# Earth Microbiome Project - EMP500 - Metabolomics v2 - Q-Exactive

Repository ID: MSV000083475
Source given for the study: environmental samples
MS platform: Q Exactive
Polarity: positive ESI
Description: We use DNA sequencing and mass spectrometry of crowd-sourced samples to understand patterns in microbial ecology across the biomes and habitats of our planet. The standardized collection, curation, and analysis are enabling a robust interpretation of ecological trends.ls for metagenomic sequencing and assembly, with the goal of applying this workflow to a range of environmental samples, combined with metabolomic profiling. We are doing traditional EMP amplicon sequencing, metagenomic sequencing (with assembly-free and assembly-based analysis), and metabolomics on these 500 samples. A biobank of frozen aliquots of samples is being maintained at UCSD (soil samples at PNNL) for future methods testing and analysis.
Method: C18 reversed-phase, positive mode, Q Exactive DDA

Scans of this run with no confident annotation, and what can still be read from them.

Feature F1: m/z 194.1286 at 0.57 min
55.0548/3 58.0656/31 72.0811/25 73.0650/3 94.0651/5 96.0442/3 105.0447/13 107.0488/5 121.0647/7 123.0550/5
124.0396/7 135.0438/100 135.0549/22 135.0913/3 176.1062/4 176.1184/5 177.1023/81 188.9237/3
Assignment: Likely formula C10H15N3O ([M+H]+, ion C10H16N3O+). (p = 0.76).
Candidates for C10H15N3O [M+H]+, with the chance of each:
N-(4-aminobutyl)pyridine-2-carboxamide, NCCCCNC(=O)c1ccccn1 (0.09)
N-(4-aminobutyl)pyridine-3-carboxamide, NCCCCNC(=O)c1cccnc1 (in silico) (0.03)
none of these (0.88)
Peak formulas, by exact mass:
177.1023: C10H13N2O+ (NH3 lost)
176.1184: C10H14N3+ (H2O lost)
135.0549: C7H7N2O+ (C3H9N lost)
123.0550: C6H7N2O+ (C4H9N lost)
121.0647: C8H9O+ (C2H7N3 lost)
107.0488: C7H7O+ (C3H9N3 lost)
105.0447: C6H5N2+ (C4H11NO lost)
94.0651: C6H8N+
72.0811: C4H10N+
58.0656: C3H8N+

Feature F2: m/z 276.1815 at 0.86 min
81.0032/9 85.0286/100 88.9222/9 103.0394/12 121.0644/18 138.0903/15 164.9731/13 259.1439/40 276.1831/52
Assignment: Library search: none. No formula scored well. Small ions: 103.0394 C4H7O3+, 85.0286 C4H5O2+.

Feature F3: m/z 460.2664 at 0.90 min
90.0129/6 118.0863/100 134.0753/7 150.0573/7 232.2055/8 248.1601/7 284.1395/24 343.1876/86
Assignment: Ion formula probably C22H34N7O4+. This ion alone may not settle the call. (p = 0.61).
Peak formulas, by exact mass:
343.1876: C17H23N6O2+
284.1395: C16H18N3O2+
248.1601: C10H22N3O4+
232.2055: C16H26N+
118.0863: C5H12NO2+

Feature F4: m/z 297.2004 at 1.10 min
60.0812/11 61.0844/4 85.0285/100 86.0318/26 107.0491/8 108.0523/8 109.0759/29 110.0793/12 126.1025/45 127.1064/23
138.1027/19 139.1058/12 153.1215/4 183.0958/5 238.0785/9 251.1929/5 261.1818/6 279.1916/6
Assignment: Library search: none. No formula scored well. Small ions: 126.1025 C6H12N3+, 109.0759 C6H9N2+, 107.0491 C7H7O+, 85.0285 C4H5O2+, 60.0812 C3H10N+. Commonly read as 85.0285 (the acylcarnitine marker), though other structures fit.

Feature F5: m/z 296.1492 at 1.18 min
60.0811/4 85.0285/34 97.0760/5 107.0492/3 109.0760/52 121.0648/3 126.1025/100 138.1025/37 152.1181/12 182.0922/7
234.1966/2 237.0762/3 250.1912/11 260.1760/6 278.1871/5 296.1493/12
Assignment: Composition C15H22NO5+; not identified further. This scan alone may not settle the call.

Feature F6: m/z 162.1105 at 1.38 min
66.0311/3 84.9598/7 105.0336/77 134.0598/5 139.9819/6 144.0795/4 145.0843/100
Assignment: Composition C10H13N2+; not identified further. The selected precursor is its M+1 isotope peak.

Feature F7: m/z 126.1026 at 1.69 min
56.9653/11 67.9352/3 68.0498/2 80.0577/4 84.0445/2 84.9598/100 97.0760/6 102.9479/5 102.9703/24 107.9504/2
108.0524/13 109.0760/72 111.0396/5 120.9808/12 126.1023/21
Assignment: Ion formula probably C6H12N3+. The call may need more than this one scan. Some main peaks are unassigned, so the spectrum may be mixed.

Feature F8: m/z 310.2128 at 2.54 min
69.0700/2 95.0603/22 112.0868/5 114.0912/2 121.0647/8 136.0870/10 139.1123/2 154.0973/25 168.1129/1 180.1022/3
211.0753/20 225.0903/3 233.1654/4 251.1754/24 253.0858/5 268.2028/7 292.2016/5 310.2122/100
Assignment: Likely formula C16H27N3O3 ([M+H]+, ion C16H28N3O3+). (p = 0.82).
Peak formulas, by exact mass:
310.2122: precursor
292.2016: C16H26N3O2+ (H2O lost)
251.1754: C14H23N2O2+ (C2H5NO lost)
233.1654: C14H21N2O+ (C2H7NO2 lost)
180.1022: C10H14NO2+
168.1129: C8H14N3O+
154.0973: C7H12N3O+
139.1123: C9H15O+
136.0870: C7H10N3+
121.0647: C8H9O+
112.0868: C5H10N3+
95.0603: C5H7N2+
69.0700: C5H9+

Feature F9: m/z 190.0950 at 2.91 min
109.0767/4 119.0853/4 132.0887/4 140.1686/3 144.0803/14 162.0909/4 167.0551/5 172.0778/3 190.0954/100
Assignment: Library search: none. No formula scored well. Small ions: 144.0803 C10H10N+.

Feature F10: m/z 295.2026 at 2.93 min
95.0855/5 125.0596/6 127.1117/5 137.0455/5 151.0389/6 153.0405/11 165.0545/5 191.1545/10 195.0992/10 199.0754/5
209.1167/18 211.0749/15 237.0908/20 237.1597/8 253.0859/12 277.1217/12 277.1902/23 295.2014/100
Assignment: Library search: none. No formula scored well. Small ions: 127.1117 C8H15O+, 125.0596 C7H9O2+, 95.0855 C7H11+.

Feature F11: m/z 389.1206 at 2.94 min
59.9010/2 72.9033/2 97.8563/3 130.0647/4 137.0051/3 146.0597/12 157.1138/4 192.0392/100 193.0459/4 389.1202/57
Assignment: Ion formula probably C18H22NaO8+. This ion alone may not settle the call. (p = 0.54).
Peak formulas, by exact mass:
389.1202: precursor
192.0392: C8H9NaO4+•

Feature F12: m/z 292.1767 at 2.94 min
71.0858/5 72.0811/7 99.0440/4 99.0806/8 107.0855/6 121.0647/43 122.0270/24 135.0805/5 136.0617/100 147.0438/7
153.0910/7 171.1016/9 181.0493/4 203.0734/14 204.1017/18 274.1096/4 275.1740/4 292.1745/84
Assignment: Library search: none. Ranked ion formulas (unconfirmed): C14H22N5O2+ 0.20. Small ions: 171.1016 C9H15O3+, 136.0617 C5H6N5+, 107.0855 C8H11+, 99.0806 C6H11O+, 72.0811 C4H10N+. Commonly read as 136.0617 (protonated adenine), though other structures fit.

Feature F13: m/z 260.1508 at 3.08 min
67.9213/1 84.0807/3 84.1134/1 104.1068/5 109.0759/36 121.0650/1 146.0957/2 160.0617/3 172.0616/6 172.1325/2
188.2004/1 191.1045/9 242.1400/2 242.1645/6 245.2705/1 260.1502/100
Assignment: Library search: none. Ranked ion formulas (unconfirmed): C13H18N5O+ 0.79. If right, neutral C13H17N5O, [M+H]+. If C13H18N5O+: main product ions: 242.1400 C13H16N5+, 172.0616 C8H6N5+, 160.0617 C7H6N5+, 146.0957 C10H12N+, 109.0759 C6H9N2+, 104.1068 C5H14NO+, 84.0807 C5H10N+.

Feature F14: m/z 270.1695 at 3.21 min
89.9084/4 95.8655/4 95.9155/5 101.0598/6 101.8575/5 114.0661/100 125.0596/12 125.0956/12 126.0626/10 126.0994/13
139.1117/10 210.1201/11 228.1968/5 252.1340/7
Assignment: Composition C14H24NO4+; not identified further. This scan alone may not settle the call.

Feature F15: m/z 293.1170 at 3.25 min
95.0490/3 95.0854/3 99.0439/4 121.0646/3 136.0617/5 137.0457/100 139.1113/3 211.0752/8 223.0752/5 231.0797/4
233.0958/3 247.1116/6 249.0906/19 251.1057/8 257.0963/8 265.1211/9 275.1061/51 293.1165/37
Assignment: Likely formula C19H16O3 ([M+H]+, ion C19H17O3+).

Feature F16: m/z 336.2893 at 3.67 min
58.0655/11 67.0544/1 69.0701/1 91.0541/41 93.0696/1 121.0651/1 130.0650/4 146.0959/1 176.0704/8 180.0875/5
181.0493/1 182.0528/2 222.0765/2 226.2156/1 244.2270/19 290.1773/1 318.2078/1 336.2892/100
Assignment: Likely formula C21H38NO2 ([M]+, ion C21H38NO2+). Class: Benzene and substituted derivatives. (p = 0.90).
Candidates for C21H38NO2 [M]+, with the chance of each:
C[N+](C)(CCCCCCCCCCC(O)CO)Cc1ccccc1 (in silico) (0.17)
none of these (0.83)
Peak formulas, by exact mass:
336.2892: precursor
244.2270: C14H30NO2+ (C7H8 lost)
130.0650: C9H8N+
91.0541: C7H7+
58.0655: C3H8N+

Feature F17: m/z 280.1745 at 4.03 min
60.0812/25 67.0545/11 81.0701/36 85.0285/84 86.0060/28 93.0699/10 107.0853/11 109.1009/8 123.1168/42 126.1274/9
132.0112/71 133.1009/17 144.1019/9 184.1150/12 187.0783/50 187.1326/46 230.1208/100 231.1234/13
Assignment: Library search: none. No formula scored well. Small ions: 144.1019 C7H14NO2+, 133.1009 C10H13+, 126.1274 C8H16N+, 123.1168 C9H15+, 109.1009 C8H13+, 107.0853 C8H11+, 93.0699 C7H9+, 81.0701 C6H9+, 67.0545 C5H7+, 60.0812 C3H10N+.

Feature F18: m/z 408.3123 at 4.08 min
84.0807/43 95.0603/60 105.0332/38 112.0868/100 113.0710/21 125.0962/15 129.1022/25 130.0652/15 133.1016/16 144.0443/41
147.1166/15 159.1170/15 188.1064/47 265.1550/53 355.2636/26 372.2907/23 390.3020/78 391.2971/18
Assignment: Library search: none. No formula scored well. Precursor loses H2O to 390.3020, 2 H2O to 372.2907. Small ions: 159.1170 C12H15+, 147.1166 C11H15+, 133.1016 C10H13+, 130.0652 C9H8N+, 129.1022 C6H13N2O+, 125.0962 C8H13O+, 113.0710 C5H9N2O+, 112.0868 C5H10N3+, 95.0603 C5H7N2+, 84.0807 C5H10N+. Commonly read as 84.0807 (lysine or pipecolate immonium), though other structures fit.

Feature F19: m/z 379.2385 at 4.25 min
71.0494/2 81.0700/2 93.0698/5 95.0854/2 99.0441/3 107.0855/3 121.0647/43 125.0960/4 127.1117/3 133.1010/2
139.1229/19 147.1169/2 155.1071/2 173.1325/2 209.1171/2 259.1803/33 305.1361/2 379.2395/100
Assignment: Likely formula C24H30N2O2 ([M+H]+, ion C24H31N2O2+). (p = 0.71).
Peak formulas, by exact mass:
379.2395: precursor
259.1803: C16H23N2O+
173.1325: C13H17+
155.1071: C9H15O2+
147.1169: C11H15+
139.1229: C8H15N2+
127.1117: C8H15O+
125.0960: C8H13O+
121.0647: C8H9O+
107.0855: C8H11+
99.0441: C5H7O2+
95.0854: C7H11+
93.0698: C7H9+
81.0700: C6H9+
71.0494: C4H7O+

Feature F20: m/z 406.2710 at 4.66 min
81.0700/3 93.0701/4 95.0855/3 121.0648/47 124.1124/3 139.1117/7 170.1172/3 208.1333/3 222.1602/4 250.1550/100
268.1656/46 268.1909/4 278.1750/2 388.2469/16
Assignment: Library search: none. No formula scored well. Small ions: 139.1117 C9H15O+, 121.0648 C8H9O+.

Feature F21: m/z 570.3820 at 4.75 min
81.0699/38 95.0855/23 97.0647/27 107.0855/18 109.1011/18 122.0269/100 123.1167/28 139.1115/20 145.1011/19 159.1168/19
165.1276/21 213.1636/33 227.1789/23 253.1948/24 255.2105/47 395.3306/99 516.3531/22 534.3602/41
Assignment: Likely formula C31H55NO6S ([M+H]+, ion C31H56NO6S+). (p = 0.81).
Peak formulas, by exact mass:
534.3602: C31H52NO4S+ (2 H2O lost)
395.3306: C28H43O+
255.2105: C19H27+
253.1948: C19H25+
227.1789: C17H23+
213.1636: C16H21+
165.1276: C11H17O+
159.1168: C12H15+
145.1011: C11H13+
139.1115: C9H15O+
123.1167: C9H15+
122.0269: C3H8NO2S+
109.1011: C8H13+
107.0855: C8H11+
97.0647: C6H9O+
95.0855: C7H11+
81.0699: C6H9+

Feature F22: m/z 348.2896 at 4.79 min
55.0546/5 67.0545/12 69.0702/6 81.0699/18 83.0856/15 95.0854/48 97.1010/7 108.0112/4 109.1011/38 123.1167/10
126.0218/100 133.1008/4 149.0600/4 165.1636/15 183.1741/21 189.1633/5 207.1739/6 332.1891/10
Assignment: Ion formula probably C22H38NO2+. (p = 0.80).
Peak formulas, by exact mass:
207.1739: C14H23O+
189.1633: C14H21+
183.1741: C12H23O+
165.1636: C12H21+
149.0600: C9H9O2+
123.1167: C9H15+
109.1011: C8H13+
97.1010: C7H13+
95.0854: C7H11+
83.0856: C6H11+
81.0699: C6H9+
69.0702: C5H9+
67.0545: C5H7+
55.0546: C4H7+

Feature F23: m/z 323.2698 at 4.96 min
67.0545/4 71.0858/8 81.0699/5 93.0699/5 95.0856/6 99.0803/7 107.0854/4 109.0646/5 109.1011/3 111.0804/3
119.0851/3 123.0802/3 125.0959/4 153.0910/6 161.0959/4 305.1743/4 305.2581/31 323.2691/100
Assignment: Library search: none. Ranked ion formulas (unconfirmed): C19H35N2O2+ 0.86. If right, neutral C19H34N2O2, [M+H]+. If C19H35N2O2+: fragment formulas: 305.2581 C19H33N2O+, 161.0959 C11H13O+, 153.0910 C9H13O2+, 125.0959 C8H13O+, 123.0802 C8H11O+, 119.0851 C9H11+, 111.0804 C7H11O+, 109.1011 C8H13+, 109.0646 C7H9O+, 107.0854 C8H11+, 99.0803 C6H11O+, 95.0856 C7H11+, 93.0699 C7H9+, 81.0699 C6H9+, 71.0858 C5H11+, 67.0545 C5H7+. Precursor loses H2O to 305.2581.

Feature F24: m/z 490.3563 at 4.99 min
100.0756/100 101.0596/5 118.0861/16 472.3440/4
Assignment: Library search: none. Ranked ion formulas (unconfirmed): C26H52NO5S+ 0.81. If right, neutral C26H51NO5S, [M+H]+. If C26H52NO5S+: fragments: 472.3440 C26H50NO4S+, 118.0861 C5H12NO2+, 101.0596 C5H9O2+, 100.0756 C5H10NO+.

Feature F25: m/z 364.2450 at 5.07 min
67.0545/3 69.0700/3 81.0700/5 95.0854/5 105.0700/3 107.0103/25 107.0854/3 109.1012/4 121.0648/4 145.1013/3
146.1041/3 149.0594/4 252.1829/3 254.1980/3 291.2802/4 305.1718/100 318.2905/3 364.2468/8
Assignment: A weak lead: CAR 12:1, C19H35NO4, [M+Na]+. This ion alone may not settle the call. (p = 0.69).
Peak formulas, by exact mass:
364.2468: precursor
305.1718: C16H26NaO4+ (C3H9N lost)
121.0648: C8H9O+
109.1012: C8H13+
107.0103: C4H4NaO2+
95.0854: C7H11+
81.0700: C6H9+
